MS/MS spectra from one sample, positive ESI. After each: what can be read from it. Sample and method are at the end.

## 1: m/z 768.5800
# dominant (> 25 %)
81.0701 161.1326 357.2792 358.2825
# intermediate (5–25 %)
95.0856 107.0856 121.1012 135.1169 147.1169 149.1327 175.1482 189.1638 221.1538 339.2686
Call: Small ions: 161.1326 C12H17+, 149.1327 C11H17+, 147.1169 C11H15+, 135.1169 C10H15+, 121.1012 C9H13+, 107.0856 C8H11+, 95.0856 C7H11+, 81.0701 C6H9+. No confident formula. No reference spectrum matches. tR 4.4 min.

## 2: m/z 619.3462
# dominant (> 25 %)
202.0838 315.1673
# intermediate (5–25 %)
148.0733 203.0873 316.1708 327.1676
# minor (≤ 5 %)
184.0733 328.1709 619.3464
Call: Likely Stercobilinogen, CCC1C(=O)NC(Cc2[nH]c(Cc3[nH]c(CC4NC(=O)C(C)C4CC)c(C)c3CCC(=O)O)c(CCC(=O)O)c2C)C1C (C33H48N4O6, [M+Na]+). Confidence 0.77. tR 4.5 min.
Candidates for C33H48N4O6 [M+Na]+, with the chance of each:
- Stercobilinogen, CCC1C(=O)NC(Cc2[nH]c(Cc3[nH]c(CC4NC(=O)C(C)C4CC)c(C)c3CCC(=O)O)c(CCC(=O)O)c2C)C1C (77%)
- other (23%)
Fragment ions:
- 619.3464 precursor
- 202.0838 C10H13NNaO2+
- 148.0733 C7H11NNaO+

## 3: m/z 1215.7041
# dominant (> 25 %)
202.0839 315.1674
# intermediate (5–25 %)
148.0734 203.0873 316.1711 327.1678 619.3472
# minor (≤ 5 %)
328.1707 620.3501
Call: Ion formula probably C66H96N8NaO12+. Likely class: Tetrapyrroles and derivatives. Confidence 0.88. tR 4.5 min.
Candidates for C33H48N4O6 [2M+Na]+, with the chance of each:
- Stercobilinogen, CCC1C(=O)NC(Cc2[nH]c(Cc3[nH]c(CC4NC(=O)C(C)C4CC)c(C)c3CCC(=O)O)c(CCC(=O)O)c2C)C1C (30%)
- other (70%)
Fragment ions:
- 148.0734 C7H11NNaO+

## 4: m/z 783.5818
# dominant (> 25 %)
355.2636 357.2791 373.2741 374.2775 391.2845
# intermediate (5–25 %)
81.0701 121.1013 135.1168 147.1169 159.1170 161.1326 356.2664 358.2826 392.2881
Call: Ion formula probably C48H79O8+. This scan alone may not settle the call. Confidence 0.69. tR 4.5 min.
Candidates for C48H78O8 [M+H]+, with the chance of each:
- CC(CCC(=O)O)C1CCC2C3C(O)CC4CC(OC(=O)CCC(C)C5CCC6C7C(O)CC8CC(O)CCC8(C)C7CC(O)C56C)CCC4(C)C3CCC12C (24%)
- CC(CCC(=O)OC1CCC2(C)C(C1)CC(O)C1C2CC(O)C2(C)C(C(C)CCC(=O)O)CCC12)C1CCC2C3CCC4CC(O)CCC4(C)C3CC(O)C12C (6%)
- CC(CCC(=O)OC1CCC2(C)C(C1)CC(O)C1C2CC(O)C2(C)C(C(C)CCC(=O)O)CCC12)C1CCC2C3C(O)CC4CC(O)CCC4(C)C3CCC12C (5%)
- other (65%)
Fragment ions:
- 391.2845 C24H39O4+
- 373.2741 C24H37O3+
- 357.2791 C24H37O2+
- 355.2636 C24H35O2+
- 161.1326 C12H17+
- 159.1170 C12H15+
- 147.1169 C11H15+
- 135.1168 C10H15+
- 121.1013 C9H13+
- 81.0701 C6H9+

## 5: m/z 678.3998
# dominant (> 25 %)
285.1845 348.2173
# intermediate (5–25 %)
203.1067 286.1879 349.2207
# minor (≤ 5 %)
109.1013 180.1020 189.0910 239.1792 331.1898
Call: Ion formula probably C40H56NO8+. Another ion of the same compound would help confirm this. Confidence 0.72. tR 4.6 min.
Fragment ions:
- 348.2173 C20H30NO4+
- 285.1845 C19H25O2+
- 203.1067 C13H15O2+

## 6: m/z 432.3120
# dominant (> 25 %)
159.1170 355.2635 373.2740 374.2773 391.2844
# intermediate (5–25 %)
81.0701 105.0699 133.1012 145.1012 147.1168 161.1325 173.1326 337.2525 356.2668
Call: Ion C26H42NO4+, likely [M+NH4]+ of C26H38O4; structure open. This scan alone may not settle the call. Confidence 0.73. tR 4.6 min.
Fragment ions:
- 391.2844 C24H39O4+ (loss of C2H3N)
- 373.2740 C24H37O3+ (loss of C2H5NO)
- 355.2635 C24H35O2+ (loss of C2H7NO2)
- 337.2525 C24H33O+ (loss of C2H9NO3)
- 173.1326 C13H17+
- 161.1325 C12H17+
- 159.1170 C12H15+
- 147.1168 C11H15+
- 145.1012 C11H13+
- 133.1012 C10H13+
- 105.0699 C8H9+
- 81.0701 C6H9+

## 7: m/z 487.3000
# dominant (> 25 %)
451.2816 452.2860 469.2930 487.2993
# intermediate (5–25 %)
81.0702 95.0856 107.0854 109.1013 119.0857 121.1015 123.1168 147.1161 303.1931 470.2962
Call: Tentative formulas, best first: C24H43N2O8+ (100% of fragment height). Top candidate: [M+H]+ of C24H42N2O8. If C24H43N2O8+: fragments: 469.2930 C24H41N2O7+, 451.2816 C24H39N2O6+, 303.1931 C14H27N2O5+, 147.1161 C11H15+, 123.1168 C9H15+, 121.1015 C9H13+, 119.0857 C9H11+, 109.1013 C8H13+, 107.0854 C8H11+, 95.0856 C7H11+, 81.0702 C6H9+. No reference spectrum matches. tR 4.6 min.

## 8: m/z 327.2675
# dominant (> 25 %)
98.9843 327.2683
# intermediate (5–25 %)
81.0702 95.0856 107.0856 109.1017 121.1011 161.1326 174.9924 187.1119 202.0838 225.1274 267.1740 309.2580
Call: Ion formula C23H35O+; adduct and structure open. Much of the strong signal is not assigned to this ion. tR 4.6 min.

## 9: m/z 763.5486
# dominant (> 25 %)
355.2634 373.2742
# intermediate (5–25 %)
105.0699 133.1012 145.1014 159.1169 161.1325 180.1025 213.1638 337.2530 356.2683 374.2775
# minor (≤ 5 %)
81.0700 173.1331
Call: Small ions: 161.1325 C12H17+, 159.1169 C12H15+, 145.1014 C11H13+, 133.1012 C10H13+, 105.0699 C8H9+. No confident formula. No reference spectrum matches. tR 4.6 min.

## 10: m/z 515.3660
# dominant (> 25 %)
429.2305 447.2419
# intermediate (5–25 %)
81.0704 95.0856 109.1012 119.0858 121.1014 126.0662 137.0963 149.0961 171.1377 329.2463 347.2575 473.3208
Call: Small ions: 121.1014 C9H13+, 119.0858 C9H11+, 109.1012 C8H13+, 95.0856 C7H11+, 81.0704 C6H9+. No confident formula. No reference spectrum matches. tR 4.6 min.

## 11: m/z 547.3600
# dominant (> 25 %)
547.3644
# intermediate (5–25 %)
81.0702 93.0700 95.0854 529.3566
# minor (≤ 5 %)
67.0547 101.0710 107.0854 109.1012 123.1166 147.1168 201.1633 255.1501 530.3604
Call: Ion formula probably C30H52NaO7+. Another ion of the same compound would help confirm this. Confidence 0.80. tR 4.6 min.
Fragment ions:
- 547.3644 precursor
- 201.1633 C15H21+
- 147.1168 C11H15+
- 123.1166 C9H15+
- 109.1012 C8H13+
- 107.0854 C8H11+
- 95.0854 C7H11+
- 93.0700 C7H9+
- 81.0702 C6H9+
- 67.0547 C5H7+

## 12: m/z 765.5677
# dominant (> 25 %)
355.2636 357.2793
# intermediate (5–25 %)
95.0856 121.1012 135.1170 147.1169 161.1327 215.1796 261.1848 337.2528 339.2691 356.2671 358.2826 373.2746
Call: [M+H]+ of C48H76O7; a weak lead is CC(CCC(=O)OC1CCC2(C)C(C1)CC(O)C1C2CCC2(C)C(C(C)CCC(=O)O)CCC12)C1CCC2C3C(=O)CC4CC(O)CCC4(C)C3CCC12C or something close to it. Likely class: Steroids and steroid derivatives. This scan alone may not settle the call. Confidence 0.51. tR 4.7 min.
Candidates, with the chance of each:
- CC(CCC(=O)OC1CCC2(C)C(C1)CC(O)C1C2CCC2(C)C(C(C)CCC(=O)O)CCC12)C1CCC2C3C(=O)CC4CC(O)CCC4(C)C3CCC12C as [M+H]+ (22%)
- CC(CCC(=O)O)C1CCC2C3C(O)CC4CC(OC(=O)CCC(C)C5CCC6C7C(O)CC8CC(O)CCC8(C)C7CC(O)C56C)CCC4(C)C3CCC12C as [M+H-H2O]+ (7%)
- CC(CCC(=O)OC1CCC2(C)C(CCC3C2CC(O)C2(C)C(C(C)CCC(=O)O)CCC32)C1)C1CCC2C3CCC4CC(O)CCC4(C)C3CC(=O)C12C as [M+H]+ (4%)
- other (67%)
Fragment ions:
- 373.2746 C24H37O3+
- 357.2793 C24H37O2+
- 355.2636 C24H35O2+
- 339.2691 C24H35O+
- 337.2528 C24H33O+
- 261.1848 C17H25O2+
- 215.1796 C16H23+
- 161.1327 C12H17+
- 147.1169 C11H15+
- 135.1170 C10H15+
- 121.1012 C9H13+
- 95.0856 C7H11+

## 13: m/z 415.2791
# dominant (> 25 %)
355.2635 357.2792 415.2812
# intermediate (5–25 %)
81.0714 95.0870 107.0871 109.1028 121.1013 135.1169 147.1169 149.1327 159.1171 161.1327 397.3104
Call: [M+Na]+ of C24H40O4; probably ChenoDeoxyCholic acid, CC(CCC(=O)O)C1CCC2C3C(O)CC4CC(O)CCC4(C)C3CCC12C or a near isomer. Likely class: Steroids and steroid derivatives. Confidence 0.85. tR 4.7 min.
Candidates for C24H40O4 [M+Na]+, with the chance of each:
- Deoxycholic acid, CC(CCC(=O)O)C1CCC2C3CCC4CC(O)CCC4(C)C3CC(O)C12C (30%)
- CC(CCC(=O)O)C1CCC2C3CCC4CC(O)CCC4(C)C3C(O)CC12C (7%)
- ChenoDeoxyCholic acid, CC(CCC(=O)O)C1CCC2C3C(O)CC4CC(O)CCC4(C)C3CCC12C (7%)
- other (56%)
Fragment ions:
- 415.2812 precursor
- 357.2792 C24H37O2+ (loss of H3NaO2)
- 355.2635 C24H35O2+ (loss of H5NaO2)
- 161.1327 C12H17+
- 159.1171 C12H15+
- 149.1327 C11H17+
- 147.1169 C11H15+
- 135.1169 C10H15+
- 121.1013 C9H13+

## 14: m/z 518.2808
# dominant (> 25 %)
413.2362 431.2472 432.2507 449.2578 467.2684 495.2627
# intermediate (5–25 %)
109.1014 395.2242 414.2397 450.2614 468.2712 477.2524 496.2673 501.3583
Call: Small ions: 109.1014 C8H13+. No confident formula. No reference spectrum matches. tR 4.7 min.

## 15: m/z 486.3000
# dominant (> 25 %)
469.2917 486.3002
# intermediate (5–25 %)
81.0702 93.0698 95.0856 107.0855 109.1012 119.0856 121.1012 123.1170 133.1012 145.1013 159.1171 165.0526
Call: Ion formula probably C27H45NNaO3S+. Another ion of the same compound would help confirm this. Confidence 0.66. tR 4.7 min.
Fragment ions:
- 486.3002 precursor
- 165.0526 C7H10NaO3+
- 159.1171 C12H15+
- 145.1013 C11H13+
- 133.1012 C10H13+
- 123.1170 C9H15+
- 121.1012 C9H13+
- 119.0856 C9H11+
- 109.1012 C8H13+
- 107.0855 C8H11+
- 95.0856 C7H11+
- 93.0698 C7H9+
- 81.0702 C6H9+

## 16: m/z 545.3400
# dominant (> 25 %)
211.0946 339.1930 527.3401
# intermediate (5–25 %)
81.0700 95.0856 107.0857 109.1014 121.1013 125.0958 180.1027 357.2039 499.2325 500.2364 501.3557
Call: Small ions: 121.1013 C9H13+, 109.1014 C8H13+, 107.0857 C8H11+, 95.0856 C7H11+, 81.0700 C6H9+. No confident formula. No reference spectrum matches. tR 4.7 min.

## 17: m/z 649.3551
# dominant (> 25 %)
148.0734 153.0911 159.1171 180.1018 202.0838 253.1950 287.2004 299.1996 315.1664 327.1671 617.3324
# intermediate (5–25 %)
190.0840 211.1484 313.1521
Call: Small ions: 159.1171 C12H15+. No confident formula. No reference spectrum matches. tR 4.7 min.

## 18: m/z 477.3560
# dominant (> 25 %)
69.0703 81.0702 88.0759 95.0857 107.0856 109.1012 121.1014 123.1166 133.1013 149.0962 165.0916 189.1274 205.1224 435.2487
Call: Ion C29H49O5+, likely [M+H]+ of C29H48O5; structure open. Likely class: Prenol lipids. Confidence 0.84. tR 4.7 min.
Candidates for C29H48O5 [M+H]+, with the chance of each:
- CC1=C(C)C(=O)C(CCC(C)(O)CCCC(C)CCCC(C)CCCC(C)C(=O)O)=C(C)C1=O (12%)
- Cc1c(C)c2c(c(C)c1O)CCC(C)(CCCC(C)CCCC(C)(O)CCCC(C)C(=O)O)O2 (in silico) (9%)
- Cc1c(C)c2c(c(C)c1O)C=CC(C)(CCCC(CO)CCCC(CO)CCCC(C)CO)O2 (4%)
- other (75%)
Fragment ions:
- 205.1224 C13H17O2+
- 189.1274 C13H17O+
- 165.0916 C10H13O2+
- 149.0962 C10H13O+
- 133.1013 C10H13+
- 123.1166 C9H15+
- 121.1014 C9H13+
- 109.1012 C8H13+
- 107.0856 C8H11+
- 95.0857 C7H11+
- 81.0702 C6H9+
- 69.0703 C5H9+

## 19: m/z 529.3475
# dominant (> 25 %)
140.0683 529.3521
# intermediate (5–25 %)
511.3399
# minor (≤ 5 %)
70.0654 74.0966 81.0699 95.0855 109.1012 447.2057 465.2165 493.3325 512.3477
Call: Ion formula probably C30H50NaO6+. This scan alone may not settle the call. Much of the strong signal is not assigned to this ion. tR 4.7 min.

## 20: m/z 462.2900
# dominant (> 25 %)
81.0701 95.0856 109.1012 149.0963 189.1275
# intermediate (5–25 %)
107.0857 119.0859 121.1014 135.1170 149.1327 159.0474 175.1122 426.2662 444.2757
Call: Tentative formulas, best first: C23H44NO6S+ (100% of fragment height). Top candidate: [M+H]+ of C23H43NO6S. If C23H44NO6S+: fragments: 444.2757 C23H42NO5S+, 426.2662 C23H40NO4S+, 189.1275 C13H17O+, 175.1122 C12H15O+, 159.0474 C7H11O2S+, 149.1327 C11H17+, 149.0963 C10H13O+, 135.1170 C10H15+, 121.1014 C9H13+, 119.0859 C9H11+, 109.1012 C8H13+, 107.0857 C8H11+, 95.0856 C7H11+, 81.0701 C6H9+. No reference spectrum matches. tR 4.7 min.

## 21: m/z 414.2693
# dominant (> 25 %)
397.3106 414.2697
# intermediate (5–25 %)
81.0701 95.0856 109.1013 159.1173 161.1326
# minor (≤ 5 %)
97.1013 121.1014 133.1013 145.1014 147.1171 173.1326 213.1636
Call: Small ions: 173.1326 C13H17+, 161.1326 C12H17+, 159.1173 C12H15+, 147.1171 C11H15+, 145.1014 C11H13+, 133.1013 C10H13+, 121.1014 C9H13+, 109.1013 C8H13+, 97.1013 C7H13+, 95.0856 C7H11+, 81.0701 C6H9+. No confident formula. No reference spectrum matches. tR 4.7 min.

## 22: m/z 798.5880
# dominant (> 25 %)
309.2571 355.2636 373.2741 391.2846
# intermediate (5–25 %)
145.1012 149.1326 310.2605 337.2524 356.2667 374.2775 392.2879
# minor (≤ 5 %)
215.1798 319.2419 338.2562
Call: [2M+NH4]+ of C24H38O4; probably 12-Ketolithocholic acid, CC(CCC(=O)O)C1CCC2C3CCC4CC(O)CCC4(C)C3CC(=O)C12C or a near isomer. Likely class: Steroids and steroid derivatives. Another ion of the same compound would help confirm this. Confidence 0.78. tR 4.7 min.
Fragment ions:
- 391.2846 C24H39O4+
- 373.2741 C24H37O3+
- 355.2636 C24H35O2+
- 337.2524 C24H33O+
- 309.2571 C23H33+
- 215.1798 C16H23+
- 149.1326 C11H17+
- 145.1012 C11H13+

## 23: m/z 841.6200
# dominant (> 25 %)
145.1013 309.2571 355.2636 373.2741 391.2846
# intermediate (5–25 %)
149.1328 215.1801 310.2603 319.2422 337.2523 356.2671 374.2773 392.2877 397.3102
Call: Small ions: 149.1328 C11H17+, 145.1013 C11H13+. No confident formula. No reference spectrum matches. tR 4.8 min.

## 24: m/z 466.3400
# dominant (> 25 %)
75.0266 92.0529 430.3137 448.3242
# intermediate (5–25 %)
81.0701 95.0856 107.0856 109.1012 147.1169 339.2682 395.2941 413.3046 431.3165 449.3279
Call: Small ions: 147.1169 C11H15+, 109.1012 C8H13+, 107.0856 C8H11+, 95.0856 C7H11+, 81.0701 C6H9+. No confident formula. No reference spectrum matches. tR 4.8 min.

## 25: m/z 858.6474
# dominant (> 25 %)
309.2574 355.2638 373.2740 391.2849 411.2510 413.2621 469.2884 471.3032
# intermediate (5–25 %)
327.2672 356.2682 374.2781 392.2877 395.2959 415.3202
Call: No confident formula. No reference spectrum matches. tR 4.8 min.

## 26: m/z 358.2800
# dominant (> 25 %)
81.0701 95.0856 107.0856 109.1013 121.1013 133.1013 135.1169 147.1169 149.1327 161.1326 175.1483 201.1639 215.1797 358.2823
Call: Small ions: 149.1327 C11H17+, 147.1169 C11H15+, 135.1169 C10H15+, 133.1013 C10H13+, 121.1013 C9H13+, 109.1013 C8H13+, 107.0856 C8H11+, 95.0856 C7H11+, 81.0701 C6H9+. No confident formula. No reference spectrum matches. tR 4.8 min.

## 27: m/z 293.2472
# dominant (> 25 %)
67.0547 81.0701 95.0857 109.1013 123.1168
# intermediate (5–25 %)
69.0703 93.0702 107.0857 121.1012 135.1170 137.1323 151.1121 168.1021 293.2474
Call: Tentatively the lipid FA 18:3 methyl ester (C19H32O2, [M+H]+). Confidence 0.84. tR 4.8 min.
Fragment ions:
- 293.2474 precursor
- 151.1121 C10H15O+
- 137.1323 C10H17+
- 135.1170 C10H15+
- 123.1168 C9H15+
- 121.1012 C9H13+
- 109.1013 C8H13+
- 107.0857 C8H11+
- 95.0857 C7H11+
- 93.0702 C7H9+
- 81.0701 C6H9+
- 69.0703 C5H9+
- 67.0547 C5H7+

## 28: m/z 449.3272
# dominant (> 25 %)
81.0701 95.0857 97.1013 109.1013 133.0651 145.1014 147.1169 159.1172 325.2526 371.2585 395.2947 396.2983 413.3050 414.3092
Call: Ion formula probably C27H45O5+. Likely class: Steroids and steroid derivatives. Confidence 0.70. tR 4.8 min.
Fragment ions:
- 413.3050 C27H41O3+ (loss of 2 H2O)
- 395.2947 C27H39O2+ (loss of 3 H2O)
- 371.2585 C24H35O3+ (loss of C3H10O2)
- 159.1172 C12H15+
- 147.1169 C11H15+
- 145.1014 C11H13+
- 133.0651 C9H9O+
- 109.1013 C8H13+
- 97.1013 C7H13+
- 95.0857 C7H11+
- 81.0701 C6H9+

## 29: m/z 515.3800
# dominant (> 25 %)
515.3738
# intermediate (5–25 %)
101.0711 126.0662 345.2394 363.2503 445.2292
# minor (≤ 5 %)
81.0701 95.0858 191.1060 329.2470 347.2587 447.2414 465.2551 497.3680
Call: Losses from the precursor: H2O to 497.3680. Small ions: 101.0711 C4H9N2O+, 95.0858 C7H11+, 81.0701 C6H9+. Tentative formulas, best first: C26H51N4O6+ (67% of fragment height). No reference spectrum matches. tR 4.8 min.

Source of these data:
Sample origin: Rattus norvegicus
MS platform: Q Exactive
Sample: material: feces
Title: ONR RatStudy
